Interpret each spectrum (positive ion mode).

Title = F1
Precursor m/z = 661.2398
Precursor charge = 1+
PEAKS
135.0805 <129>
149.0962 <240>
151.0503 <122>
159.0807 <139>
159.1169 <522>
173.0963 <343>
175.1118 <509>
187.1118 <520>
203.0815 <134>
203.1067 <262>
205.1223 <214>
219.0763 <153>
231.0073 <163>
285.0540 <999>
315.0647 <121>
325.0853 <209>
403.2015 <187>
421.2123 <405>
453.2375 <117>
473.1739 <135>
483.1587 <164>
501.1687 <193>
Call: Fragments with one fitting formula: 159.1169 C12H15+, 149.0962 C10H13O+, 135.0805 C9H11O+. It comes off at 203 s.

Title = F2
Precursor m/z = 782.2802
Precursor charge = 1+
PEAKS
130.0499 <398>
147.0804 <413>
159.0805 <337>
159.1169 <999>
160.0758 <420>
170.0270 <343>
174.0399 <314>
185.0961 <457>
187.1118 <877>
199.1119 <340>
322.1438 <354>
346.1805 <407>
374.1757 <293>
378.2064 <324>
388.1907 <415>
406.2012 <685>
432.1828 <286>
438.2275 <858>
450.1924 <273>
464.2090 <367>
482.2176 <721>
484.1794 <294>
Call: Fragments with one fitting formula: 159.1169 C12H15+, 130.0499 C5H8NO3+. It comes off at 206 s.

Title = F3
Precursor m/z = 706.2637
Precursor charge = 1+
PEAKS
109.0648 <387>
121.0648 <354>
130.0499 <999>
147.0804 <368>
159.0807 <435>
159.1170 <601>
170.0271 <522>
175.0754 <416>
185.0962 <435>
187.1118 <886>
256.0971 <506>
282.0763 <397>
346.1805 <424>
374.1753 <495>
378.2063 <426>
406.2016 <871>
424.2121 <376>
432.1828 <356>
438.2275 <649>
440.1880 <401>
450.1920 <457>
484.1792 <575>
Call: Fragments with one fitting formula: 159.1170 C12H15+, 130.0499 C5H8NO3+, 109.0648 C7H9O+. It comes off at 207 s.

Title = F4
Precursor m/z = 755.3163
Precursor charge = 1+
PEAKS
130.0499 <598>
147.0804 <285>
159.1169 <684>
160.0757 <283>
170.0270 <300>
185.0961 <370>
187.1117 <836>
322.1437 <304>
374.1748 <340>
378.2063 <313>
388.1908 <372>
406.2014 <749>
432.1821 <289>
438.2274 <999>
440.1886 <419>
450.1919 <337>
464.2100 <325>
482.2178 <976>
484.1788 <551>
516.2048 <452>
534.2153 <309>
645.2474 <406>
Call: Fragments with one fitting formula: 159.1169 C12H15+, 130.0499 C5H8NO3+. It comes off at 208 s.

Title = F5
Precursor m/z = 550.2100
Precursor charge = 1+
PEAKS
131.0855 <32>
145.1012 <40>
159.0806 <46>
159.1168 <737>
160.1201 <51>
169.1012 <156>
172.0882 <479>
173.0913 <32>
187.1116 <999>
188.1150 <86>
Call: Fragments with one fitting formula: 169.1012 C13H13+, 159.1168 C12H15+. It comes off at 209 s.

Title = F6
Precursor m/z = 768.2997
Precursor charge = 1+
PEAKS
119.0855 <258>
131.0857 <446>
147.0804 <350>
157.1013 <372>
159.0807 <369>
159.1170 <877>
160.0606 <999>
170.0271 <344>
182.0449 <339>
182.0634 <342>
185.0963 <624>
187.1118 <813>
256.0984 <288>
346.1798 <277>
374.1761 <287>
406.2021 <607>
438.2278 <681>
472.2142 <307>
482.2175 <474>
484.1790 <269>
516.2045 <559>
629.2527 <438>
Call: Fragments with one fitting formula: 159.1170 C12H15+, 157.1013 C12H13+, 131.0857 C10H11+, 119.0855 C9H11+. It comes off at 209 s.

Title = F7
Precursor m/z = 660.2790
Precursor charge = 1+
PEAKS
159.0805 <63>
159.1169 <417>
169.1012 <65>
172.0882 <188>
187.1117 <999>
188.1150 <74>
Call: Fragments with one fitting formula: 169.1012 C13H13+, 159.1169 C12H15+. It comes off at 209 s.

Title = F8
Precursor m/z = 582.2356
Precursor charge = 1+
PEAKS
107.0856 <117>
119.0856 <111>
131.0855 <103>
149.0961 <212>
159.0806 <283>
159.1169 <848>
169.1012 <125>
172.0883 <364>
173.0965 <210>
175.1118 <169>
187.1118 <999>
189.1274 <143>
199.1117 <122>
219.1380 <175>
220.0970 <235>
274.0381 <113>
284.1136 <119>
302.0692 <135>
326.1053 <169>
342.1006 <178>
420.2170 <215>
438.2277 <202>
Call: Fragments with one fitting formula: 169.1012 C13H13+, 159.1169 C12H15+, 149.0961 C10H13O+, 131.0855 C10H11+, 119.0856 C9H11+, 107.0856 C8H11+. It comes off at 210 s.

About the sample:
Source: Streptomyces sp.
Acquired on: Q Exactive
Extract: methanol
Method: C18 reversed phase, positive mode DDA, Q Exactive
Time: 14 days
Medium: ISP-2 agar
Material: culture extract
Title: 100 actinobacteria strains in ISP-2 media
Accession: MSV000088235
